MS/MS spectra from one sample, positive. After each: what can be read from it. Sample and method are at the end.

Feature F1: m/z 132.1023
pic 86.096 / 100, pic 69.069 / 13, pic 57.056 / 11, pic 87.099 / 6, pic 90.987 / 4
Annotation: Precursor loses CH2O2 to 86.096. C6H14NO2+; most likely C6H13NO2 as [M+H]+. No structure assigned. A better scan would help confirm this. Elutes at 2.8 min.
Chance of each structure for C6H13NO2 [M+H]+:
  Leucine, CC(C)CC(N)C(=O)O (0.20)
  Isoleucine, CCC(C)C(N)C(=O)O (0.05)
  not listed (0.75)

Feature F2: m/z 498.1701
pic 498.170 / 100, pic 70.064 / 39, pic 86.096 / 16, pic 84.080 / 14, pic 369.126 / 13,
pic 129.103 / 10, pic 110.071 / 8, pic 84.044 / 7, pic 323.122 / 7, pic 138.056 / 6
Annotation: [M+Na]+ of C19H29N3O11; a weak lead is (anNAM)-Ae, CC(=O)NC1C2OCC(O2)C(O)C1OC(C)C(=O)NC(C)C(=O)NC(CCC(=O)O)C(=O)O or something close to it. Likely class: Carboxylic acids and derivatives. Another ion of the same compound would help confirm this. Elutes at 6.5 min.

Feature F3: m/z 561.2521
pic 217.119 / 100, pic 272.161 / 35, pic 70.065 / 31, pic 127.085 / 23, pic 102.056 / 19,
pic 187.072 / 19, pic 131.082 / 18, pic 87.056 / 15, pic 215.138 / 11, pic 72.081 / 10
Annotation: Assigned ions: 272.161 C12H22N3O4+, 102.056 C4H8NO2+, 70.065 C4H8N+. C22H37N6O11+; most likely C22H36N6O11 as [M+H]+. No structure assigned. Elutes at 4.4 min.

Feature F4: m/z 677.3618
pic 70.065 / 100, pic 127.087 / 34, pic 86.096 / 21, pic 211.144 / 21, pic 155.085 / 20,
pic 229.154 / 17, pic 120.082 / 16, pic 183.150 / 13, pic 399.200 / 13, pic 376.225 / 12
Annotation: Low-mass fragments fit 127.087 C6H11N2O+, 70.065 C4H8N+. Often a marker: 70.065 (proline immonium); isomers are possible. Elutes at 10.5 min.

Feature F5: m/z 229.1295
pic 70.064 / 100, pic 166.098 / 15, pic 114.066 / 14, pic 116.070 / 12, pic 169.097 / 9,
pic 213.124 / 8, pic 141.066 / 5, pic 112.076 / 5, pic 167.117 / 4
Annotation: Fragment formulas: 166.098 C8H12N3O+, 114.066 C4H8N3O+, 70.064 C4H8N+. Likely CC1NC(=NCCCC(N)C(=O)O)N=C1O (C9H16N4O3, [M+H]+). Likely class: Carboxylic acids and derivatives. Elutes at 1.3 min.
Chance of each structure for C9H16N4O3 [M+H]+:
  CC1NC(=NCCCC(N)C(=O)O)N=C1O (0.84)
  not listed (0.16)

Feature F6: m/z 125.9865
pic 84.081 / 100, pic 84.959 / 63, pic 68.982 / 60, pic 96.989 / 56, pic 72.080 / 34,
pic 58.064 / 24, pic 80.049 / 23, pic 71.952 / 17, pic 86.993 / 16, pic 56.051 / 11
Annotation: Reads as inorganic or metal-containing ion. A better scan would help confirm this. Elutes at 1.0 min.

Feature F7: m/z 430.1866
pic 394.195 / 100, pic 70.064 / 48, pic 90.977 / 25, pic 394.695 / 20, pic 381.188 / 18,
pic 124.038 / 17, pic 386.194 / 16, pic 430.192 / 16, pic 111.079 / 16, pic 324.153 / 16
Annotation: Unassigned. Elutes at 11.3 min.

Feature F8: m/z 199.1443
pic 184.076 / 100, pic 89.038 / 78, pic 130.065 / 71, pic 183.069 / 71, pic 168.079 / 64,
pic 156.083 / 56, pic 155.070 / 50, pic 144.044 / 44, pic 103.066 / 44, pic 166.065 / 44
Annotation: Not annotated. Elutes at 9.6 min.

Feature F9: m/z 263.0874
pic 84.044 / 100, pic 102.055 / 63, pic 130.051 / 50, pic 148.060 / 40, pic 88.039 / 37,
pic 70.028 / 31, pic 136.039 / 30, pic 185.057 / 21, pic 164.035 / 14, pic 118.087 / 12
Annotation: Peaks explained: 148.060 C5H10NO4+, 130.051 C5H8NO3+, 102.055 C4H8NO2+, 88.039 C3H6NO2+, 84.044 C4H6NO+, 70.028 C3H4NO+. Likely Asp-Glu, NC(CC(=O)O)C(=O)NC(CCC(=O)O)C(=O)O or a close isomer (C9H14N2O7, [M+H]+). Likely class: Carboxylic acids and derivatives. Elutes at 1.3 min.
Chance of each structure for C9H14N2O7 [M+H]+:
  Asp-Glu, NC(CC(=O)O)C(=O)NC(CCC(=O)O)C(=O)O (0.75)
  NC(CCC(=O)O)C(=O)NC(CC(=O)O)C(=O)O (0.06)
  not listed (0.19)

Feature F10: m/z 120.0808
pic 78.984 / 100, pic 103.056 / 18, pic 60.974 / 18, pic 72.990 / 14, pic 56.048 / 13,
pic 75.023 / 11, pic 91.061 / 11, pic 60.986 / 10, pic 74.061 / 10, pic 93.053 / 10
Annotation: Precursor loses C2H7N to 75.023. Composition C8H10N+; not identified further. A better scan would help confirm this. Much of the strong signal is not assigned to this ion. Elutes at 3.1 min.

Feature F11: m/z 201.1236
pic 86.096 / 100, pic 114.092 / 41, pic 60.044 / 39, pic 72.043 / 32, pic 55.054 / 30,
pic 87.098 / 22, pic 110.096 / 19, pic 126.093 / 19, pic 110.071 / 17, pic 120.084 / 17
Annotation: Precursor loses C2H5NO2 to 126.093. Best ion formula, uncertain: C9H17N2O3+. Likely class: Carboxylic acids and derivatives. Elutes at 6.2 min.
Chance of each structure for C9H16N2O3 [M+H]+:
  CC(C)CC1N=C(O)C(CO)N=C1O (0.43)
  Cyclo-(Ile-Ser), CCC(C)C1NC(=O)C(CO)NC1=O (0.04)
  not listed (0.53)

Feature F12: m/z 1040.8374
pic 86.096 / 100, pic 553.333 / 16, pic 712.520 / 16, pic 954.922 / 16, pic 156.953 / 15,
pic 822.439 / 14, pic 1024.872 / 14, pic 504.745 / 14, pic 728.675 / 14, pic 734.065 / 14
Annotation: Low-mass fragments fit 86.096 C5H12N+. Often a marker: 86.096 (leucine or isoleucine immonium); isomers are possible. Elutes at 11.6 min.

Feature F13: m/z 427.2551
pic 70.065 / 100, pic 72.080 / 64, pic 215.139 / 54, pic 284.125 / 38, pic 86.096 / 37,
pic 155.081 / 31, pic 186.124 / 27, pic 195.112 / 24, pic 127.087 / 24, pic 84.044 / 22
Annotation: Low-mass fragments fit 155.081 C7H11N2O2+, 127.087 C6H11N2O+, 86.096 C5H12N+, 72.080 C4H10N+, 70.065 C4H8N+. Often a marker: 86.096 (leucine or isoleucine immonium), 70.065 (proline immonium); isomers are possible. Tentative formulas, best first: C20H35N4O6+ 0.23. Elutes at 7.9 min.

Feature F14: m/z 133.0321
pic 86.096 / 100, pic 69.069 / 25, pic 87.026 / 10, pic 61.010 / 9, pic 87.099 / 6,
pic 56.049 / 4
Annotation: Precursor loses CH2O2 to 87.026. Elutes at 1.4 min.

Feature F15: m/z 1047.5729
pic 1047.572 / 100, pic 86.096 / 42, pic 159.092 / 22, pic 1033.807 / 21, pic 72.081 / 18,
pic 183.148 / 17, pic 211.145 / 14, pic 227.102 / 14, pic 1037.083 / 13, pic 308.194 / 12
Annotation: Low-mass fragments fit 159.092 C10H11N2+, 86.096 C5H12N+, 72.081 C4H10N+. Often a marker: 159.092 (tryptophan immonium), 86.096 (leucine or isoleucine immonium); isomers are possible. Elutes at 11.2 min.

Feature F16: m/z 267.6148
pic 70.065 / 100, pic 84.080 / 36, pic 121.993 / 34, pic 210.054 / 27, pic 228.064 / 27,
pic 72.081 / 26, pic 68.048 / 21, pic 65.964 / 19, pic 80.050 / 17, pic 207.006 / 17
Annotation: Unassigned. Elutes at 8.5 min.

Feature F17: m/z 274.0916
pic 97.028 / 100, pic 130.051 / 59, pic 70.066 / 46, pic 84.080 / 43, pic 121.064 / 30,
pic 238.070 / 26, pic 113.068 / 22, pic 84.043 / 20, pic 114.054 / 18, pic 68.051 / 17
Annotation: Precursor loses 2 H2O to 238.070. Low-mass fragments fit 97.028 C5H5O2+, 84.080 C5H10N+, 70.066 C4H8N+. Often a marker: 84.080 (lysine or pipecolate immonium), 70.066 (proline immonium); isomers are possible. Elutes at 1.8 min.

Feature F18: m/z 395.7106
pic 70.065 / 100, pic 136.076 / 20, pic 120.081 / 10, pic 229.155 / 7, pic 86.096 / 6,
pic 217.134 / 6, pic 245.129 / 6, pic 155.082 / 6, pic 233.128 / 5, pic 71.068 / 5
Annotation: Low-mass fragments fit 155.082 C7H11N2O2+, 136.076 C8H10NO+, 120.081 C8H10N+, 86.096 C5H12N+, 70.065 C4H8N+. Often a marker: 136.076 (tyrosine immonium), 70.065 (proline immonium); isomers are possible. Elutes at 9.8 min.

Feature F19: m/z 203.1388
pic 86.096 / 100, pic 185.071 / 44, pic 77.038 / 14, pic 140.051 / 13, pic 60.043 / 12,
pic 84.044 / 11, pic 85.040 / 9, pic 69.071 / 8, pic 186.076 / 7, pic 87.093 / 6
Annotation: C9H19N2O3+; most likely C9H18N2O3 as [M+H]+. No structure assigned. Likely class: Carboxylic acids and derivatives. A better scan would help confirm this. Elutes at 1.6 min.

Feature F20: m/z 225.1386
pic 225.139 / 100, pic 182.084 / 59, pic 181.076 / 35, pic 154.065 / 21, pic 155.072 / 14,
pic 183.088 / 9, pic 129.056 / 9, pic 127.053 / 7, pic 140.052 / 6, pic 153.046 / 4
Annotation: C15H17N2+; most likely C15H16N2 as [M+H]+. No structure assigned. A better scan would help confirm this. Elutes at 9.7 min.

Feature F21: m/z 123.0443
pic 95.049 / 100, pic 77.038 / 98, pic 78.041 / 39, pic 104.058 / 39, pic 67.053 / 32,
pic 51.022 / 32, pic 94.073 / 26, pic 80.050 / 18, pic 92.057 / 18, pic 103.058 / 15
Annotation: Precursor loses CO to 95.049. Fragment formulas: 95.049 C6H7O+, 67.053 C5H7+, 51.022 C4H3+. Composition C7H7O2+; not identified further. May be an in-source fragment. Elutes at 2.1 min.

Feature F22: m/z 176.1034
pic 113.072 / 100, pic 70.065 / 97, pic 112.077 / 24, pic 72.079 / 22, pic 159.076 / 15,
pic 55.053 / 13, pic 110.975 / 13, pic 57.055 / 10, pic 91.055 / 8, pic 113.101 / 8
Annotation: Precursor loses NH3 to 159.076. C6H14N3O3+; most likely C6H13N3O3 as [M+H]+. No structure assigned. A better scan would help confirm this. Elutes at 1.6 min.
Chance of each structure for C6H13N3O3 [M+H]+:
  Citrulline, NC(=O)NCCCC(N)C(=O)O (0.32)
  not listed (0.68)

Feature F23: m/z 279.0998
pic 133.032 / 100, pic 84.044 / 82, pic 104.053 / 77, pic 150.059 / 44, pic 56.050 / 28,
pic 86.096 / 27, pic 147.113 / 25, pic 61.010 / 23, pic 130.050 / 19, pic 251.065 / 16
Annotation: Peaks explained: 133.032 C5H9O2S+, 104.053 C4H10NS+, 84.044 C4H6NO+, 56.050 C3H6N+. Likely gamma-Glutamylmethionine, CSCCC(NC(=O)CCC(N)C(=O)O)C(=O)O or a close isomer (C10H18N2O5S, [M+H]+). Likely class: Carboxylic acids and derivatives. Elutes at 3.5 min.
Chance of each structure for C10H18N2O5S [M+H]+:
  gamma-Glutamylmethionine, CSCCC(NC(=O)CCC(N)C(=O)O)C(=O)O (0.43)
  not listed (0.57)

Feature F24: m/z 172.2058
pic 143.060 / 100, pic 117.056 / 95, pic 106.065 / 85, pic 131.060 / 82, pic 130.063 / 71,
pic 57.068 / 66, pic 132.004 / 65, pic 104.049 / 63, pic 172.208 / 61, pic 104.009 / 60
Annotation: C11H26N+; most likely C11H25N as [M+H]+. No structure assigned. Much of the strong signal is not assigned to this ion. Elutes at 11.7 min.

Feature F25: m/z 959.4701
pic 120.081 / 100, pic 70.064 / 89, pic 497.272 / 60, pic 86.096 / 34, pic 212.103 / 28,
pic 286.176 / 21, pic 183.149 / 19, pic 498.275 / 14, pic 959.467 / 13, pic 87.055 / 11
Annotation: Low-mass fragments fit 120.081 C8H10N+, 87.055 C3H7N2O+, 86.096 C5H12N+, 70.064 C4H8N+. Often a marker: 120.081 (phenylalanine immonium), 86.096 (leucine or isoleucine immonium), 70.064 (proline immonium); isomers are possible. Elutes at 8.9 min.

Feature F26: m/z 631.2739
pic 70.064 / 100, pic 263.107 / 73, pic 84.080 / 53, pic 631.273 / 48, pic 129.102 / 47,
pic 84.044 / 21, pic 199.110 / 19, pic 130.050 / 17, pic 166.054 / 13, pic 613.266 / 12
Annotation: Precursor loses H2O to 613.266. Fragments: 129.102 C6H13N2O+, 84.044 C4H6NO+, 70.064 C4H8N+. C26H43N6O10S+; most likely C26H42N6O10S as [M+H]+. No structure assigned. Elutes at 5.1 min.
Chance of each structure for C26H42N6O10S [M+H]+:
  CS(=O)CCC(NC(=O)C1CCCN1C(=O)C(CCC(=O)O)NC(=O)C(CCCCN)NC(=O)C1CCC(=O)N1)C(=O)O (in silico) (0.11)
  not listed (0.89)

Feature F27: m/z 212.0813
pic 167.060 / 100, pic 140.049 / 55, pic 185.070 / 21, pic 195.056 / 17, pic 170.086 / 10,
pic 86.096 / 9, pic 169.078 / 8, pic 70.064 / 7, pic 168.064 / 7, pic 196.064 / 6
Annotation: Precursor loses NH3 to 195.056, HCN to 185.070, CH3NO to 167.060. C12H10N3O+; most likely C12H9N3O as [M+H]+. No structure assigned. A better scan would help confirm this. Elutes at 11.4 min.

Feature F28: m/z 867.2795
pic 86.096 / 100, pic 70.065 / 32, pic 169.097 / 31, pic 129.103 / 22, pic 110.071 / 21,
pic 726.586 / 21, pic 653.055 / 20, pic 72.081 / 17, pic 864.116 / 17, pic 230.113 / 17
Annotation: Low-mass fragments fit 129.103 C6H13N2O+, 110.071 C5H8N3+, 86.096 C5H12N+, 72.081 C4H10N+, 70.065 C4H8N+. Often a marker: 110.071 (histidine immonium), 86.096 (leucine or isoleucine immonium), 70.065 (proline immonium); isomers are possible. Elutes at 11.6 min.

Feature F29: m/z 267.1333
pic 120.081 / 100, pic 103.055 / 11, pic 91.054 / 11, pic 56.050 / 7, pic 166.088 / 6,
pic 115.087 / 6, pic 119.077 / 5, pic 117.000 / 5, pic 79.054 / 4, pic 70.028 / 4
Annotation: Fragment formulas: 120.081 C8H10N+, 103.055 C8H7+, 91.054 C7H7+, 56.050 C3H6N+. Best ion formula, uncertain: C13H19N2O4+. Likely class: Carboxylic acids and derivatives. Elutes at 3.7 min.

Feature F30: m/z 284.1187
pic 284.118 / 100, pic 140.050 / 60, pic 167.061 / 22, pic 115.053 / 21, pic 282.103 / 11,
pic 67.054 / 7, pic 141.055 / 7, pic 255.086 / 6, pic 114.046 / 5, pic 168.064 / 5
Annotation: C19H14N3+; most likely C19H13N3 as [M+H]+. No structure assigned. A better scan would help confirm this. Elutes at 10.6 min.
Chance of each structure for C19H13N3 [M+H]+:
  Eudistomin U, c1ccc2c(-c3nccc4c3[nH]c3ccccc34)c[nH]c2c1 (0.24)
  Marinoquinoline E, c1ccc2c(c1)nc(-c1c[nH]c3ccccc13)c1[nH]ccc12 (0.08)
  1-(2H-indol-3-yl)-9H-pyrido[3,4-b]indole, c1ccc2c(c1)=NCC=2c1nccc2c1[nH]c1ccccc12 (0.04)
  not listed (0.64)

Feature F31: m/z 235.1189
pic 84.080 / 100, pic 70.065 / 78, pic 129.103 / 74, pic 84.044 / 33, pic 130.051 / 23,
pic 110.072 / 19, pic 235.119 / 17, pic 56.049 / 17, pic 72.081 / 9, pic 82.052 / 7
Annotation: [M+H]+ of C11H14N4O2; a weak lead is Cyclo(his-pro), O=C1C(Cc2cnc[nH]2)N=C(O)C2CCCN12 or something close to it. Elutes at 2.6 min.
Chance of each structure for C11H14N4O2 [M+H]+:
  Cyclo(his-pro), O=C1C(Cc2cnc[nH]2)N=C(O)C2CCCN12 (0.32)
  not listed (0.68)

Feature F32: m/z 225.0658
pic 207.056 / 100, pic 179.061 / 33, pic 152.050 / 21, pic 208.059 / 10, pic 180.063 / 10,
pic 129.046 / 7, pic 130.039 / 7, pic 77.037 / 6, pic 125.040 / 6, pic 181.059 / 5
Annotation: Precursor loses H2O to 207.056, CH2O2 to 179.061. Assigned ions: 207.056 C13H7N2O+, 179.061 C12H7N2+. Likely phenazine-1-carboxylic acid, O=C(O)c1cccc2nc3ccccc3nc12 (C13H8N2O2, [M+H]+). Elutes at 11.5 min.
Chance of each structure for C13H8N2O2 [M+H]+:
  phenazine-1-carboxylic acid, O=C(O)c1cccc2nc3ccccc3nc12 (0.87)
  not listed (0.13)

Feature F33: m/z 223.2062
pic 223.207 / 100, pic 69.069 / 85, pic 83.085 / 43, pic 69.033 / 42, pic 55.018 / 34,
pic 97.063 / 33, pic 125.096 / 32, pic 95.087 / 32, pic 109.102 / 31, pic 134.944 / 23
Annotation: Peaks explained: 83.085 C6H11+, 69.069 C5H9+. Best ion formula, uncertain: C15H27O+. Elutes at 0.4 min.

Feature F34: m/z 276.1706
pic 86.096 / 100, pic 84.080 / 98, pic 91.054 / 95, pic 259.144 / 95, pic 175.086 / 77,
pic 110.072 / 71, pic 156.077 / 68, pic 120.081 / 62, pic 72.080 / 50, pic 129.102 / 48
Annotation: Precursor loses NH3 to 259.144. Fragment formulas: 91.054 C7H7+, 86.096 C5H12N+, 84.080 C5H10N+. Best ion formula, uncertain: C15H22N3O2+. Elutes at 5.8 min.
Chance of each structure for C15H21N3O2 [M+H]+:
  3-(4-aminobutyl)-6-benzylpiperazine-2,5-dione, NCCCCC1NC(=O)C(Cc2ccccc2)NC1=O (0.25)
  not listed (0.75)

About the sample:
Source: Pseudomonas aeruginosa
MS platform: timsTOF Pro
Time: grown to OD600 about 2
Method: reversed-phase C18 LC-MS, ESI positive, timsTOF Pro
Medium: LB medium
Strain: isolate ZG8038581181
Material: bacterial cell pellet
Extract: methanol
Title: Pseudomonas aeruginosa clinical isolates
